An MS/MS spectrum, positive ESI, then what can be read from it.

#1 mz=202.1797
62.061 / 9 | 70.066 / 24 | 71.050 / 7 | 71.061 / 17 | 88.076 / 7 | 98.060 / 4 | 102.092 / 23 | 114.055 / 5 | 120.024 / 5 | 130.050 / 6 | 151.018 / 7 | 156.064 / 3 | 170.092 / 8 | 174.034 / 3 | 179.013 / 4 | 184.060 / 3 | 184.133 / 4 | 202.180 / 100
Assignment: Ion C11H24NO2+, likely [M+H]+ of C11H23NO2; structure open. RT 207 s.
Peak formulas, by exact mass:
  62.061 = C2H8NO+
  70.066 = C4H8N+
  71.050 = C4H7O+
  88.076 = C4H10NO+
  98.060 = C5H8NO+
  102.092 = C5H12NO+
  202.180 = C11H24NO2+ (precursor)

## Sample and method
Source: Mus musculus
Treatment: high-fat diet
Study: The effect of Hyperoside in High-fat Fed mus on Metabolism
